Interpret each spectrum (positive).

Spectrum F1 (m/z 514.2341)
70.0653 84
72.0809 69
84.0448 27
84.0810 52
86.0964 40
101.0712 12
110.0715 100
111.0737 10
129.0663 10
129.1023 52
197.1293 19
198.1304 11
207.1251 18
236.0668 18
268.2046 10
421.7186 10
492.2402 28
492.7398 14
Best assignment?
Fragments with one fitting formula: 129.1023 C6H13N2O+, 129.0663 C5H9N2O2+, 110.0715 C5H8N3+, 101.0712 C4H9N2O+, 86.0964 C5H12N+, 84.0810 C5H10N+, 84.0448 C4H6NO+, 72.0809 C4H10N+, 70.0653 C4H8N+. No confident formula. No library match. The spectrum may be mixed. It comes off at 4.8 min. Energy setting: 32.

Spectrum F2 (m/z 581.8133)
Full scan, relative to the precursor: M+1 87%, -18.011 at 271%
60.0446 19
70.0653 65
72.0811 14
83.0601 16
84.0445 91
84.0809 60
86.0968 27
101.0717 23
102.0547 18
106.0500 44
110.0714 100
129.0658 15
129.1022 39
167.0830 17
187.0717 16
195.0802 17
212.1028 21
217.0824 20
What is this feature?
Fragments with one fitting formula: 129.1022 C6H13N2O+, 129.0658 C5H9N2O2+, 110.0714 C5H8N3+, 106.0500 C3H8NO3+, 102.0547 C4H8NO2+, 86.0968 C5H12N+, 84.0809 C5H10N+, 84.0445 C4H6NO+, 83.0601 C4H7N2+, 72.0811 C4H10N+, 70.0653 C4H8N+, 60.0446 C2H6NO+. No confident formula. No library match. It comes off at 4.8 min. Energy setting: 32.

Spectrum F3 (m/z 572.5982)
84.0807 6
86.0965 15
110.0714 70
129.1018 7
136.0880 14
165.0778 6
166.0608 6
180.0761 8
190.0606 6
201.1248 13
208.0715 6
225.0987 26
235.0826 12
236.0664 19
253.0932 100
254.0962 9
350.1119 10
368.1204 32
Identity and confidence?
Fragments with one fitting formula: 110.0714 C5H8N3+, 86.0965 C5H12N+, 84.0807 C5H10N+. No confident formula. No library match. The spectrum may be mixed. It comes off at 4.8 min. Energy setting: 32.

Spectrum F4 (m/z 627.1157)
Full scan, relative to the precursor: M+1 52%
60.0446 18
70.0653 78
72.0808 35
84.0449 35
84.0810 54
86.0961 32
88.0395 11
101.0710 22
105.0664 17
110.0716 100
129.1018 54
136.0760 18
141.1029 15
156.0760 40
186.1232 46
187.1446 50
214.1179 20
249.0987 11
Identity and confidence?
Fragments with one fitting formula: 141.1029 C7H13N2O+, 136.0760 C8H10NO+, 110.0716 C5H8N3+, 105.0664 C3H9N2O2+, 101.0710 C4H9N2O+, 88.0395 C3H6NO2+, 86.0961 C5H12N+, 84.0810 C5H10N+, 84.0449 C4H6NO+, 72.0808 C4H10N+, 70.0653 C4H8N+, 60.0446 C2H6NO+. No confident formula. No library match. It comes off at 4.9 min. Energy setting: 32.

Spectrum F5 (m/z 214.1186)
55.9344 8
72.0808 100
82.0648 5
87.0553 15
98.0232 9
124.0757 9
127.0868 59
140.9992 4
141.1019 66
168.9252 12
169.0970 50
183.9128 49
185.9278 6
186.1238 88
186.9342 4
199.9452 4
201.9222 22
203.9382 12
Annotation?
Composition C9H16N3O3+; not identified further. It comes off at 4.9 min. Energy setting: 32.
Chance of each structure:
- Asn-Val, CC(C)C(NC(=O)C(N)CC(N)=O)C(=O)O as [M+H-H2O]+ 0.22
- 2-[(2S,5S)-3,6-dioxo-5-propan-2-ylpiperazin-2-yl]acetamide, CC(C)C1NC(=O)C(CC(N)=O)NC1=O as [M+H]+ (in silico) 0.13
- none of these 0.65
Assigned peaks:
- 72.0808: C4H10N+
- 82.0648: C5H8N+
- 87.0553: C3H7N2O+
- 98.0232: C4H4NO2+
- 124.0757: C7H10NO+
- 127.0868: C6H11N2O+
- 141.1019: C7H13N2O+
- 169.0970: C8H13N2O2+
- 186.1238: C8H16N3O2+

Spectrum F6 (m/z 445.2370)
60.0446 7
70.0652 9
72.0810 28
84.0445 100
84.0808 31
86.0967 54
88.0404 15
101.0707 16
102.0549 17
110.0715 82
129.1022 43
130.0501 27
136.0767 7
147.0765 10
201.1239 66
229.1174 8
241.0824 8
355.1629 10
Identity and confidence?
Fragments with one fitting formula: 147.0765 C5H11N2O3+, 130.0501 C5H8NO3+, 129.1022 C6H13N2O+, 110.0715 C5H8N3+, 102.0549 C4H8NO2+, 101.0707 C4H9N2O+, 86.0967 C5H12N+, 84.0808 C5H10N+, 84.0445 C4H6NO+, 72.0810 C4H10N+, 70.0652 C4H8N+, 60.0446 C2H6NO+. No confident formula. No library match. The spectrum may be mixed. It comes off at 4.9 min. Energy setting: 32.

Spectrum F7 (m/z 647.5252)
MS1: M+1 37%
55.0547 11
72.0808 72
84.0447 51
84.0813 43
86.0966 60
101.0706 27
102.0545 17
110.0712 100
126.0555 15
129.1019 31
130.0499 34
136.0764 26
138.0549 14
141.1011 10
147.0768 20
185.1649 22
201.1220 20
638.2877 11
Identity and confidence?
Fragments with one fitting formula: 147.0768 C5H11N2O3+, 138.0549 C7H8NO2+, 136.0764 C8H10NO+, 130.0499 C5H8NO3+, 129.1019 C6H13N2O+, 126.0555 C6H8NO2+, 110.0712 C5H8N3+, 102.0545 C4H8NO2+, 101.0706 C4H9N2O+, 86.0966 C5H12N+, 84.0813 C5H10N+, 84.0447 C4H6NO+, 72.0808 C4H10N+, 55.0547 C4H7+. No confident formula. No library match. It comes off at 5.0 min. Energy setting: 32.

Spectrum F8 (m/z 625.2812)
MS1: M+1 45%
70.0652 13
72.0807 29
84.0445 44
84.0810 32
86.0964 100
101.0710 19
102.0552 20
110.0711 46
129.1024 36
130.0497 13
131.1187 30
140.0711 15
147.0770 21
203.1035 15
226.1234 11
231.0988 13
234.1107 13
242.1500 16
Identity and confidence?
Fragments with one fitting formula: 147.0770 C5H11N2O3+, 140.0711 C7H10NO2+, 130.0497 C5H8NO3+, 129.1024 C6H13N2O+, 110.0711 C5H8N3+, 102.0552 C4H8NO2+, 101.0710 C4H9N2O+, 86.0964 C5H12N+, 84.0810 C5H10N+, 84.0445 C4H6NO+, 72.0807 C4H10N+, 70.0652 C4H8N+. No confident formula. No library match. It comes off at 5.0 min. Energy setting: 32.

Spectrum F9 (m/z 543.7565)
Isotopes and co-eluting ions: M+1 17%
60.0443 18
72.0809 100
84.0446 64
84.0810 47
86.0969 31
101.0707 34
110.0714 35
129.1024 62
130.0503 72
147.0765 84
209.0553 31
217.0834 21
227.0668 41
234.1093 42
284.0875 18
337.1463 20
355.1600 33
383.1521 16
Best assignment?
Fragments with one fitting formula: 147.0765 C5H11N2O3+, 130.0503 C5H8NO3+, 129.1024 C6H13N2O+, 110.0714 C5H8N3+, 101.0707 C4H9N2O+, 86.0969 C5H12N+, 84.0810 C5H10N+, 84.0446 C4H6NO+, 72.0809 C4H10N+, 60.0443 C2H6NO+. No confident formula. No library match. It comes off at 5.0 min. Energy setting: 32.

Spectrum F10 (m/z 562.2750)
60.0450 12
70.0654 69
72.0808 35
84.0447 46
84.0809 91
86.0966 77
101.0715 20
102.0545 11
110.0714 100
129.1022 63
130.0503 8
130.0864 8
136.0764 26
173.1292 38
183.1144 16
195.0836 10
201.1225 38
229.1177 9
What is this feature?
Fragments with one fitting formula: 173.1292 C8H17N2O2+, 136.0764 C8H10NO+, 130.0864 C6H12NO2+, 130.0503 C5H8NO3+, 129.1022 C6H13N2O+, 110.0714 C5H8N3+, 102.0545 C4H8NO2+, 101.0715 C4H9N2O+, 86.0966 C5H12N+, 84.0809 C5H10N+, 84.0447 C4H6NO+, 72.0808 C4H10N+, 70.0654 C4H8N+, 60.0450 C2H6NO+. No confident formula. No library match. The spectrum may be mixed. It comes off at 5.0 min. Energy setting: 32.

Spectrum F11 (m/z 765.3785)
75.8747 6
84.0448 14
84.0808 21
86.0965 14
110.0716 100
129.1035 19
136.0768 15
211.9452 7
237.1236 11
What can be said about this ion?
Fragments with one fitting formula: 110.0716 C5H8N3+, 86.0965 C5H12N+, 84.0808 C5H10N+, 84.0448 C4H6NO+. No confident formula. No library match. It comes off at 5.2 min. Energy setting: 32.

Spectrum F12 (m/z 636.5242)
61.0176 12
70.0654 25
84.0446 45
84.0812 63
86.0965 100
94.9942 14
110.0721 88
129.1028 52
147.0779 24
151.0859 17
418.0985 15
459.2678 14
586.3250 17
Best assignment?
Fragments with one fitting formula: 129.1028 C6H13N2O+, 86.0965 C5H12N+, 84.0812 C5H10N+, 84.0446 C4H6NO+, 70.0654 C4H8N+. No confident formula. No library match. The spectrum may be mixed. It comes off at 5.2 min. Energy setting: 32.

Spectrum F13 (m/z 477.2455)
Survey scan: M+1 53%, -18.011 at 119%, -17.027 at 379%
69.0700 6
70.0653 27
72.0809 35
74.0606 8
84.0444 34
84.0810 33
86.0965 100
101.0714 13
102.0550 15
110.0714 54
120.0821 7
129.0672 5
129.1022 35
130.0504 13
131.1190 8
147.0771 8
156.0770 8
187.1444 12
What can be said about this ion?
Fragments with one fitting formula: 156.0770 C6H10N3O2+, 147.0771 C5H11N2O3+, 130.0504 C5H8NO3+, 129.1022 C6H13N2O+, 110.0714 C5H8N3+, 102.0550 C4H8NO2+, 101.0714 C4H9N2O+, 86.0965 C5H12N+, 84.0810 C5H10N+, 84.0444 C4H6NO+, 74.0606 C3H8NO+, 72.0809 C4H10N+, 70.0653 C4H8N+, 69.0700 C5H9+. Tentative formulas, best first: C22H33N6O6+, score 0.34. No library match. It comes off at 5.2 min. Energy setting: 32.

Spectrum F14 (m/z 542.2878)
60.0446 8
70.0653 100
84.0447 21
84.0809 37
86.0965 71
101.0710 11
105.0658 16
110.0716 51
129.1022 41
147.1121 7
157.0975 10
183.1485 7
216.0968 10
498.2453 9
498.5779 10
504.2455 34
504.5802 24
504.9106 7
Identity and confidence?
Fragments with one fitting formula: 157.0975 C7H13N2O2+, 129.1022 C6H13N2O+, 110.0716 C5H8N3+, 105.0658 C3H9N2O2+, 101.0710 C4H9N2O+, 86.0965 C5H12N+, 84.0809 C5H10N+, 84.0447 C4H6NO+, 70.0653 C4H8N+, 60.0446 C2H6NO+. No confident formula. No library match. The spectrum may be mixed. It comes off at 5.2 min. Energy setting: 32.

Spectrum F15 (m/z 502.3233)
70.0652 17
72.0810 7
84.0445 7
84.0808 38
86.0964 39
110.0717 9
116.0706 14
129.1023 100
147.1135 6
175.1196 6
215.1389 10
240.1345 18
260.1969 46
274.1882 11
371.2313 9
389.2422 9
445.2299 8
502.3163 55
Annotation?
Fragments with one fitting formula: 147.1135 C6H15N2O2+, 129.1023 C6H13N2O+, 116.0706 C5H10NO2+, 110.0717 C5H8N3+, 86.0964 C5H12N+, 84.0808 C5H10N+, 84.0445 C4H6NO+, 72.0810 C4H10N+, 70.0652 C4H8N+. Tentative formulas, best first: C23H44N5O7+, score 0.27. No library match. The spectrum may be mixed. It comes off at 5.2 min. Energy setting: 32.

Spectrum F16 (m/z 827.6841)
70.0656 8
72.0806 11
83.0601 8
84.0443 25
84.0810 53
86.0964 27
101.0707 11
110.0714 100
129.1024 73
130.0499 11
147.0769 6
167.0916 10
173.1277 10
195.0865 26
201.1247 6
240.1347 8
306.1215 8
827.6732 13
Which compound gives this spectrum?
Fragments with one fitting formula: 167.0916 C6H15O5+, 147.0769 C5H11N2O3+, 130.0499 C5H8NO3+, 129.1024 C6H13N2O+, 110.0714 C5H8N3+, 101.0707 C4H9N2O+, 86.0964 C5H12N+, 84.0810 C5H10N+, 84.0443 C4H6NO+, 83.0601 C4H7N2+, 72.0806 C4H10N+, 70.0656 C4H8N+. No confident formula. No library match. The spectrum may be mixed. It comes off at 5.2 min. Energy setting: 32.

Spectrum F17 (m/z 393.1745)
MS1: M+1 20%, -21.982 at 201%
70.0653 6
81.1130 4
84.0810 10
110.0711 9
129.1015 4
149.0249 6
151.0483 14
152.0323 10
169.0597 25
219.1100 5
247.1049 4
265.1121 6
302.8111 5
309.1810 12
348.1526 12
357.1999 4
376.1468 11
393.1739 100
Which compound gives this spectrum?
Likely formula C16H26N4O6 ([M+Na]+, ion C16H26N4NaO6+). It comes off at 5.3 min. Energy setting: 32.
Assigned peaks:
- 70.0653: C4H8N+
- 84.0810: C5H10N+
- 110.0711: C5H8N3+
- 129.1015: C6H13N2O+
- 151.0483: C5H8N2NaO2+
- 152.0323: C5H7NNaO3+
- 219.1100: C10H16N2NaO2+
- 247.1049: C11H16N2NaO3+
- 265.1121: C6H18N4NaO6+
- 309.1810: C16H25N2O4+
- 348.1526: C15H23N3NaO5+
- 393.1739: C16H26N4NaO6+ precursor

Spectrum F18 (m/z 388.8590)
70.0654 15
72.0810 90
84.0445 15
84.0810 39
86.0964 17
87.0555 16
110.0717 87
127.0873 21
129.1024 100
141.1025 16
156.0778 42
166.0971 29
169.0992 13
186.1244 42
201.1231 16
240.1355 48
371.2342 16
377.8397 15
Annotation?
Fragments with one fitting formula: 166.0971 C8H12N3O+, 141.1025 C7H13N2O+, 129.1024 C6H13N2O+, 110.0717 C5H8N3+, 87.0555 C3H7N2O+, 86.0964 C5H12N+, 84.0810 C5H10N+, 84.0445 C4H6NO+, 72.0810 C4H10N+, 70.0654 C4H8N+. No confident formula. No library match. The spectrum may be mixed. It comes off at 5.3 min. Energy setting: 32.

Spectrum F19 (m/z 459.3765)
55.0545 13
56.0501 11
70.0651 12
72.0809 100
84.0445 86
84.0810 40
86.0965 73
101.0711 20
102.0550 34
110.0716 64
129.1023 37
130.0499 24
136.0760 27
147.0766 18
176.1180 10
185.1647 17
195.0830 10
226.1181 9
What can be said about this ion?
Fragments with one fitting formula: 147.0766 C5H11N2O3+, 136.0760 C8H10NO+, 130.0499 C5H8NO3+, 129.1023 C6H13N2O+, 110.0716 C5H8N3+, 102.0550 C4H8NO2+, 101.0711 C4H9N2O+, 86.0965 C5H12N+, 84.0810 C5H10N+, 84.0445 C4H6NO+, 72.0809 C4H10N+, 70.0651 C4H8N+, 56.0501 C3H6N+, 55.0545 C4H7+. Tentative formulas, best first: C21H47N8O3+, score 0.24. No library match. The spectrum may be mixed. It comes off at 5.3 min. Energy setting: 32.

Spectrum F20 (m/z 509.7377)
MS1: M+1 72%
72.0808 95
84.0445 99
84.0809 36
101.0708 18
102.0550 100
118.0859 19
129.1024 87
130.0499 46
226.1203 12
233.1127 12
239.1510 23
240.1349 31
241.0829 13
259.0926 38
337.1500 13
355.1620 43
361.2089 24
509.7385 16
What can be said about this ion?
Fragments with one fitting formula: 130.0499 C5H8NO3+, 129.1024 C6H13N2O+, 118.0859 C5H12NO2+, 102.0550 C4H8NO2+, 101.0708 C4H9N2O+, 84.0809 C5H10N+, 84.0445 C4H6NO+, 72.0808 C4H10N+. No confident formula. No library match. It comes off at 5.3 min. Energy setting: 32.

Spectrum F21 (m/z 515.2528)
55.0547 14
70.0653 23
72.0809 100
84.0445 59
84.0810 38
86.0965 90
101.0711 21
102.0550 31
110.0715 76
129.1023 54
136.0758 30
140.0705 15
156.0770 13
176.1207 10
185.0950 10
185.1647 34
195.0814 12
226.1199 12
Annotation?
Fragments with one fitting formula: 156.0770 C6H10N3O2+, 140.0705 C7H10NO2+, 136.0758 C8H10NO+, 129.1023 C6H13N2O+, 110.0715 C5H8N3+, 102.0550 C4H8NO2+, 101.0711 C4H9N2O+, 86.0965 C5H12N+, 84.0810 C5H10N+, 84.0445 C4H6NO+, 72.0809 C4H10N+, 70.0653 C4H8N+, 55.0547 C4H7+. No confident formula. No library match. The spectrum may be mixed. It comes off at 5.3 min. Energy setting: 32.

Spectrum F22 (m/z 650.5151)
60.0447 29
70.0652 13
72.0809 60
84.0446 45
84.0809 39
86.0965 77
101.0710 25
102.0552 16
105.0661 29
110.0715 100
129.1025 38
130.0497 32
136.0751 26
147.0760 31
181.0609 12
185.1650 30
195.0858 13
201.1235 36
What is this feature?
Fragments with one fitting formula: 147.0760 C5H11N2O3+, 130.0497 C5H8NO3+, 129.1025 C6H13N2O+, 110.0715 C5H8N3+, 105.0661 C3H9N2O2+, 102.0552 C4H8NO2+, 101.0710 C4H9N2O+, 86.0965 C5H12N+, 84.0809 C5H10N+, 84.0446 C4H6NO+, 72.0809 C4H10N+, 70.0652 C4H8N+, 60.0447 C2H6NO+. No confident formula. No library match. The spectrum may be mixed. It comes off at 5.3 min. Energy setting: 32.

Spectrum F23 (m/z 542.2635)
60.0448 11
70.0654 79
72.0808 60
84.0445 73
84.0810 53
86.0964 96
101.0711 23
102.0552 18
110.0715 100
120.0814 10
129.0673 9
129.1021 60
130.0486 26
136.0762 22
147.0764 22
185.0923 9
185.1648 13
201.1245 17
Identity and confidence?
Fragments with one fitting formula: 147.0764 C5H11N2O3+, 136.0762 C8H10NO+, 129.1021 C6H13N2O+, 120.0814 C8H10N+, 110.0715 C5H8N3+, 102.0552 C4H8NO2+, 101.0711 C4H9N2O+, 86.0964 C5H12N+, 84.0810 C5H10N+, 84.0445 C4H6NO+, 72.0808 C4H10N+, 70.0654 C4H8N+, 60.0448 C2H6NO+. No confident formula. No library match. The spectrum may be mixed. It comes off at 5.3 min. Energy setting: 32.

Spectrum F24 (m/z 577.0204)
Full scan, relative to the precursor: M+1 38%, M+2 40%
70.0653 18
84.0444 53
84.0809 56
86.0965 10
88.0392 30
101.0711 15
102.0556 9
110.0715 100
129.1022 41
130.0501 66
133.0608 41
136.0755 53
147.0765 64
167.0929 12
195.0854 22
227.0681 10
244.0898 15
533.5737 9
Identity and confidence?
Fragments with one fitting formula: 167.0929 C7H11N4O+, 147.0765 C5H11N2O3+, 136.0755 C8H10NO+, 130.0501 C5H8NO3+, 129.1022 C6H13N2O+, 110.0715 C5H8N3+, 102.0556 C4H8NO2+, 101.0711 C4H9N2O+, 88.0392 C3H6NO2+, 86.0965 C5H12N+, 84.0809 C5H10N+, 84.0444 C4H6NO+, 70.0653 C4H8N+. No confident formula. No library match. It comes off at 5.3 min. Energy setting: 32.

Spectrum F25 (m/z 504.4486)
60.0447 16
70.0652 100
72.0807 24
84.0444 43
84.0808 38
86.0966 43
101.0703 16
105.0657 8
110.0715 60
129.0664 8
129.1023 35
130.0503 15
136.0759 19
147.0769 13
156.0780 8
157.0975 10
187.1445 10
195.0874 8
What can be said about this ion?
Fragments with one fitting formula: 157.0975 C7H13N2O2+, 147.0769 C5H11N2O3+, 136.0759 C8H10NO+, 130.0503 C5H8NO3+, 129.1023 C6H13N2O+, 129.0664 C5H9N2O2+, 110.0715 C5H8N3+, 105.0657 C3H9N2O2+, 86.0966 C5H12N+, 84.0808 C5H10N+, 84.0444 C4H6NO+, 72.0807 C4H10N+, 70.0652 C4H8N+, 60.0447 C2H6NO+. No confident formula. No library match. The spectrum may be mixed. It comes off at 5.3 min. Energy setting: 32.

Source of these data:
Acquired on: Thermo Q Exactive HF-X Orbitrap
Run type: pooled QC
Sample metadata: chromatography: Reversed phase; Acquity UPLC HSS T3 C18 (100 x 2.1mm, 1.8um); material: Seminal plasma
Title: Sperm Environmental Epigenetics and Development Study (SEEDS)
